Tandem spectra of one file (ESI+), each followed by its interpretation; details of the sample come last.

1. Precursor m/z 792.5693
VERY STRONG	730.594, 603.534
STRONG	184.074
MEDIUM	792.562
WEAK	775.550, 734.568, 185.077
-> Ion formula probably C42H83NO10P+. A better scan would help confirm this. tR 6.0 min.
Fragment ions: m/z 184.074 C5H15NO4P+; m/z 603.534 C39H71O4+; m/z 734.568 C40H81NO8P+ (C2H2O2 lost); m/z 775.550 C42H80O10P+ (NH3 lost)

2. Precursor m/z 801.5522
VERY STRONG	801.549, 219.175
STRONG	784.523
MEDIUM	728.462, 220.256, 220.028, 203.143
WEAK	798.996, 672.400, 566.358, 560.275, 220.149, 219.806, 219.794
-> Tentatively Irganox 3114, CC(C)(C)c1cc(Cn2c(=O)n(Cc3cc(C(C)(C)C)c(O)c(C(C)(C)C)c3)c(=O)n(Cc3cc(C(C)(C)C)c(O)c(C(C)(C)C)c3)c2=O)cc(C(C)(C)C)c1O (C48H69N3O6, [M+NH4]+). Class: Benzene and substituted derivatives. tR 5.6 min.
Chance of each structure for C48H69N3O6 [M+NH4]+: Irganox 3114, CC(C)(C)c1cc(Cn2c(=O)n(Cc3cc(C(C)(C)C)c(O)c(C(C)(C)C)c3)c(=O)n(Cc3cc(C(C)(C)C)c(O)c(C(C)(C)C)c3)c2=O)cc(C(C)(C)C)c1O, p=66%; other, p=34%
Fragment ions: m/z 203.143 C14H19O+; m/z 219.175 C15H23O+; m/z 560.275 C32H38N3O6+; m/z 566.358 C33H48N3O5+; m/z 672.400 C40H54N3O6+; m/z 728.462 C44H62N3O6+ (C4H11N lost); m/z 784.523 C48H70N3O6+ (NH3 lost); m/z 801.549 precursor

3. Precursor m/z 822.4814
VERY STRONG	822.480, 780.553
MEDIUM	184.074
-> Ion formula probably C48H69KN3O6+. This ion alone may not settle the call. tR 5.6 min.

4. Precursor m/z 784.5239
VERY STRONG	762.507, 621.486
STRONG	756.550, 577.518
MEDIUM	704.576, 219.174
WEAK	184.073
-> Ion formula probably C48H70N3O6+. This ion alone may not settle the call. tR 5.7 min.

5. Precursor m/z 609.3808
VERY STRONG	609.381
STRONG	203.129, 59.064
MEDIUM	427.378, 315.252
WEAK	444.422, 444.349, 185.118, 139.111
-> Ion formula probably C36H54N2O4P+. This ion alone may not settle the call. tR 5.6 min.

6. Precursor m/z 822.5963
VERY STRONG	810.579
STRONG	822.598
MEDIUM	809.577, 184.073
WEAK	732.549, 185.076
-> Ion formula probably C47H85NO8P+. A better scan would help confirm this. Some main peaks are unassigned, so the spectrum may be mixed. tR 6.0 min.

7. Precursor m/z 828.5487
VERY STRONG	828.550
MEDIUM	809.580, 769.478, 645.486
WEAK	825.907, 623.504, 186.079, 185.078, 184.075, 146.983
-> Ion C46H80NNaO8P+, likely [M+Na]+ of C46H80NO8P; structure open. Class: Glycerophospholipids. A better scan would help confirm this. tR 6.0 min.
Fragment ions: m/z 769.478 C43H71NaO8P+ (C3H9N lost); m/z 828.550 precursor

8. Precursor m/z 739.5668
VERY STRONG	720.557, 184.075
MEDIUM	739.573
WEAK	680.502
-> Tentatively the lipid SM 35:1;O2 (C40H81N2O6P, [M+Na]+). tR 6.1 min.
Fragment ions: m/z 680.502 C37H72NNaO6P+ (C3H9N lost); m/z 739.573 precursor

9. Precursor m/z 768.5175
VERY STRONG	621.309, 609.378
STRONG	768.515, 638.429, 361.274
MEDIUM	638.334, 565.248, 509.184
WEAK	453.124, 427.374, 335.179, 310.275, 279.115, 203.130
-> Ion formula probably C42H75NO9P+. tR 5.6 min.

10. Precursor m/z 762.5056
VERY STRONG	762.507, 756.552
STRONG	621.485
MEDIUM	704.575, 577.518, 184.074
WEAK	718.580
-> Ion formula probably C43H73NO8P+. tR 5.7 min.

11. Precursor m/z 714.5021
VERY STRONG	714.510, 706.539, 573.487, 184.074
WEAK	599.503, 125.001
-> Ion formula probably C39H73NO8P+. A better scan would help confirm this. tR 5.8 min.
Fragment ions: m/z 125.001 C2H6O4P+; m/z 184.074 C5H15NO4P+; m/z 573.487 C37H65O4+; m/z 714.510 precursor

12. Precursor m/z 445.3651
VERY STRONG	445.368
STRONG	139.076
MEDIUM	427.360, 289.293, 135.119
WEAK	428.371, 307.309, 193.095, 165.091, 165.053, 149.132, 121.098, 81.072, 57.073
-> Ion formula probably C29H49O3+. tR 5.9 min.

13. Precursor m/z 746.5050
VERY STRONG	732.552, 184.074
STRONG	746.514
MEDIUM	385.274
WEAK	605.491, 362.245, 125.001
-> Ion formula probably C43H73NO7P+. tR 5.9 min.
Fragment ions: m/z 125.001 C2H6O4P+; m/z 184.074 C5H15NO4P+; m/z 362.245 C18H37NO4P+; m/z 746.514 precursor

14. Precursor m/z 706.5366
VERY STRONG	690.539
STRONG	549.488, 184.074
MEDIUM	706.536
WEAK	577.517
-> Ion formula probably C38H77NO8P+. tR 6.2 min.

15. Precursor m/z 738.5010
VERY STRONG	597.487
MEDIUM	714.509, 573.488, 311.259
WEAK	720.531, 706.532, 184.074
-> Ion formula C41H73NO8P+; adduct and structure open. tR 5.8 min.

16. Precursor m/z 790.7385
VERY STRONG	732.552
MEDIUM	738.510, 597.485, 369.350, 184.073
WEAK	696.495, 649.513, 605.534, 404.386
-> Ion formula probably C54H96NO2+. Some main peaks are unassigned, so the spectrum may be mixed. tR 6.0 min.

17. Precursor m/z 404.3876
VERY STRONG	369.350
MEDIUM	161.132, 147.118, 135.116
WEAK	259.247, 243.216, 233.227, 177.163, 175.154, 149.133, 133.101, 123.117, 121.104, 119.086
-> Ion formula C27H50NO+; adduct and structure open. tR 6.0 min.

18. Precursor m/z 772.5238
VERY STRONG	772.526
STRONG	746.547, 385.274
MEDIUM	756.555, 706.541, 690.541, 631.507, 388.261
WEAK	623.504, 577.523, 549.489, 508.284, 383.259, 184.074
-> Ion formula C45H75NO7P+; adduct and structure open. tR 6.2 min.

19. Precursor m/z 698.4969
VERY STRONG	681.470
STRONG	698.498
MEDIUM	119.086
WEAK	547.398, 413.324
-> Ion formula probably C42H68NO7+. tR 6.1 min.
Chance of each structure for C42H64O7 [M+NH4]+: CCCCCCCCCCCCCCCCCC(=O)OCC(O)C1OC(c2ccc(C)c(C)c2)OC2COC(c3ccc(C)c(C)c3)OC21, p=14%; other, p=86%
Fragment ions: m/z 119.086 C9H11+; m/z 547.398 C33H55O6+; m/z 681.470 C42H65O7+ (NH3 lost); m/z 698.498 precursor

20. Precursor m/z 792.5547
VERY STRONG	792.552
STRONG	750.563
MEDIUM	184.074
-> Ion formula probably C45H79NO8P+. tR 5.7 min.
Fragment ions: m/z 184.074 C5H15NO4P+; m/z 750.563 C44H79O7P+•; m/z 792.552 precursor

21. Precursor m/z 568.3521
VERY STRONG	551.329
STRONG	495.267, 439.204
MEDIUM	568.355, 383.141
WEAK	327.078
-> Ion C34H51NO4P+, likely [M+NH4]+ of C34H47O4P; structure open. tR 5.6 min.
Chance of each structure for C34H47O4P [M+NH4]+: bis(2,4-ditert-butylphenyl) phenyl phosphate, CC(C)(C)c1ccc(OP(=O)(Oc2ccccc2)Oc2ccc(C(C)(C)C)cc2C(C)(C)C)c(C(C)(C)C)c1, p=22%; CC(C)(C)c1ccc(OP(=O)(Oc2ccc(C(C)(C)C)cc2)Oc2ccc(C(C)(C)C)cc2C(C)(C)C)cc1 (in silico), p=12%; other, p=66%
Fragment ions: m/z 327.078 C18H16O4P+; m/z 383.141 C22H24O4P+; m/z 439.204 C26H32O4P+; m/z 495.267 C30H40O4P+ (C4H11N lost); m/z 551.329 C34H48O4P+ (NH3 lost); m/z 568.355 precursor

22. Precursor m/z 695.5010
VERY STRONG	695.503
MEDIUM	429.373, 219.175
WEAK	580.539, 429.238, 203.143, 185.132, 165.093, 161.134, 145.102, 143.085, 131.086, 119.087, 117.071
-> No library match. Formula: undetermined. Low-mass fragments fit 145.102 C11H13+, 131.086 C10H11+, 117.071 C9H9+. tR 5.7 min.

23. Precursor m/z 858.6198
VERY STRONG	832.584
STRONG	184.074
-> Ion formula probably C47H89NO10P+. Some main peaks are unassigned, so the spectrum may be mixed. tR 6.1 min.

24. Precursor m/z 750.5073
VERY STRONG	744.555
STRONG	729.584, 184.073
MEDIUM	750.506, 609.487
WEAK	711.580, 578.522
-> Ion formula probably C42H73NO8P+. Some main peaks are unassigned, so the spectrum may be mixed. tR 5.9 min.

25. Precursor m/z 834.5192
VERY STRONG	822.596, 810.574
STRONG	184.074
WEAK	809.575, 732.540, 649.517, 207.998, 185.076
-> Ion formula probably C44H78NNaO10P+. A better scan would help confirm this. Some main peaks are unassigned, so the spectrum may be mixed. tR 6.0 min.

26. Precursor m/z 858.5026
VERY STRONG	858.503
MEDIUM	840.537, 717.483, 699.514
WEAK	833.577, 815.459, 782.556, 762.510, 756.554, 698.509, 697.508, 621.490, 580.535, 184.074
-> Ion formula probably C49H74NNaO8P+. A better scan would help confirm this. tR 5.7 min.

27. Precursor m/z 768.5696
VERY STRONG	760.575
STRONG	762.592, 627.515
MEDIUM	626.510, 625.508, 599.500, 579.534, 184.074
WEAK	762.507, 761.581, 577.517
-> Ion formula probably C40H83NO10P+. A better scan would help confirm this. tR 6.2 min.
Fragment ions: m/z 184.074 C5H15NO4P+; m/z 577.517 C37H69O4+; m/z 579.534 C37H71O4+; m/z 599.500 C39H67O4+; m/z 625.508 C37H69O7+; m/z 626.510 C33H73NO7P+; m/z 627.515 C37H72O5P+

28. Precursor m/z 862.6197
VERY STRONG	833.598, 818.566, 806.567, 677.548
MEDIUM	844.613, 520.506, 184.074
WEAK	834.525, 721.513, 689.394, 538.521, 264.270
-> Ion C46H88NO13+, likely [M+H]+ of C46H87NO13; structure open. A better scan would help confirm this. tR 5.9 min.
Fragment ions: m/z 184.074 C9H12O4+•; m/z 520.506 C34H66NO2+; m/z 806.567 C42H80NO13+ (C4H8 lost); m/z 818.566 C43H80NO13+ (C3H8 lost); m/z 833.598 C45H85O13+ (CH3N lost); m/z 844.613 C46H86NO12+ (H2O lost)

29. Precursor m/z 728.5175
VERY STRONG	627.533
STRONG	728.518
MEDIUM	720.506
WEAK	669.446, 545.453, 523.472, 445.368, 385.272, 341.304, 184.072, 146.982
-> Ion C40H75NO8P+, likely [M+H]+ of C40H74NO8P; structure open. A better scan would help confirm this. tR 5.9 min.
Fragment ions: m/z 341.304 C21H41O3+; m/z 669.446 C37H66O8P+ (C3H9N lost); m/z 728.518 precursor

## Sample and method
Organism: Mus musculus
This injection: material: retinal tissue; sex: male; method: QTOF positive mode; time: 1 year old
Title: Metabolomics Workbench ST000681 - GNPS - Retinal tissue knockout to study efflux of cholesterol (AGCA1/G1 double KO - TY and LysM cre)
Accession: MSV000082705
